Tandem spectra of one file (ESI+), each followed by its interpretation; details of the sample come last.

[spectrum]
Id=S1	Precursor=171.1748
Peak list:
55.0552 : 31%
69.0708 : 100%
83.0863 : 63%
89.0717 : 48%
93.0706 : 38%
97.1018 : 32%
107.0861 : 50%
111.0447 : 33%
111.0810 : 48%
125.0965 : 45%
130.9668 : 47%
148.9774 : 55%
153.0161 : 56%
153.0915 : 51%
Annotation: C11H23O+; most likely C11H22O as [M+H]+. No structure assigned. Some main peaks are unassigned, so the spectrum may be mixed. It comes off at 437 s.

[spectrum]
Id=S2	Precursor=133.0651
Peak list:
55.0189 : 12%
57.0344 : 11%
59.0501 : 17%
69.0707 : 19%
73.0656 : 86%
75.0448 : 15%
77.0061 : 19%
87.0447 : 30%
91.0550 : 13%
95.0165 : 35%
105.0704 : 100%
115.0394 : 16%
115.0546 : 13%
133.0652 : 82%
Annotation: Composition C9H9O+; not identified further. It comes off at 419 s.

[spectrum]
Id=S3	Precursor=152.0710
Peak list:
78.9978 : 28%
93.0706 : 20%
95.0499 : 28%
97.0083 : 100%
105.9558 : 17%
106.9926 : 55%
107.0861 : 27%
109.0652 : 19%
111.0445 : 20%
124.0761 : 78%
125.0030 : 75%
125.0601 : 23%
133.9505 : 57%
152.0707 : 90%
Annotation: Composition C8H10NO2+; not identified further. Some main peaks are unassigned, so the spectrum may be mixed. It comes off at 433 s.

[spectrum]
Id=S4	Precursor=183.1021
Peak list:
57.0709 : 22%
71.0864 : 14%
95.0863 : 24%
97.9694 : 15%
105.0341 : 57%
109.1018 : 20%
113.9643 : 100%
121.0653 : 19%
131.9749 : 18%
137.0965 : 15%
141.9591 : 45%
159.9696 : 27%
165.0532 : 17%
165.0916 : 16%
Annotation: C10H15O3+; most likely C10H14O3 as [M+H]+. No structure assigned. It comes off at 439 s.

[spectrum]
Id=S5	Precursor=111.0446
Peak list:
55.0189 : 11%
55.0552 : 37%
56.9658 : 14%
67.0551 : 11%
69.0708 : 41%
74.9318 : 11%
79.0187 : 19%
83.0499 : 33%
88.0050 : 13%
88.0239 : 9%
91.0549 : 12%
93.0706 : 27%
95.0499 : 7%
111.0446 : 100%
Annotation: C6H7O2+; most likely C6H6O2 as [M+H]+. No structure assigned. It comes off at 431 s.

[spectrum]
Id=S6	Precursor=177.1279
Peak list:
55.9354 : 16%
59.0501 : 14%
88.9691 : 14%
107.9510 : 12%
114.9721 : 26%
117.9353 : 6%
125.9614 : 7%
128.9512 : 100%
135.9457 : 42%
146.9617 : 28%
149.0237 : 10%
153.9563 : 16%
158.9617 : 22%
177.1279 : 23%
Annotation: Best ion formula, uncertain: C12H17O+. The call may need more than this one scan. Some main peaks are unassigned, so the spectrum may be mixed. It comes off at 423 s.

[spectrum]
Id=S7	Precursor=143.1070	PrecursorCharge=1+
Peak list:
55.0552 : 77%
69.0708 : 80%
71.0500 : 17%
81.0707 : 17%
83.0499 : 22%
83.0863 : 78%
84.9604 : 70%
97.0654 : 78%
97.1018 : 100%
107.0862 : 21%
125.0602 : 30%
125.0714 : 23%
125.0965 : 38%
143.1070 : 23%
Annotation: C8H15O2+; most likely C8H14O2 as [M+H]+. No structure assigned. (p = 0.84). It comes off at 421 s.
Peak assignments: 143.1070: C8H15O2+ (precursor) | 125.0965: C8H13O+ loss of H2O | 107.0862: C8H11+ loss of 2 H2O | 97.1018: C7H13+ loss of CH2O2 | 97.0654: C6H9O+ loss of C2H6O | 83.0863: C6H11+ loss of C2H4O2 | 83.0499: C5H7O+ loss of C3H8O | 81.0707: C6H9+ loss of C2H6O2 | 71.0500: C4H7O+ loss of C4H8O | 69.0708: C5H9+ loss of C3H6O2 | 55.0552: C4H7+ loss of C4H8O2

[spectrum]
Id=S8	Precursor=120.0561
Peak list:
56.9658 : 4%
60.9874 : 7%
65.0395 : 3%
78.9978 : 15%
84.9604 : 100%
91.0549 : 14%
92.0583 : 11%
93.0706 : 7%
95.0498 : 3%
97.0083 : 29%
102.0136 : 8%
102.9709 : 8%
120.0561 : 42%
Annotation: Best ion formula, uncertain: C6H6N3+. Some main peaks are unassigned, so the spectrum may be mixed. It comes off at 433 s.

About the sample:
Source given for the study: C57BL/6
Instrument: Q-Exactive
Study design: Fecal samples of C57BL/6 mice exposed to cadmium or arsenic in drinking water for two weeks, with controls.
Sample metadata: method: nanoLC Q-Exactive positive DDA
Study: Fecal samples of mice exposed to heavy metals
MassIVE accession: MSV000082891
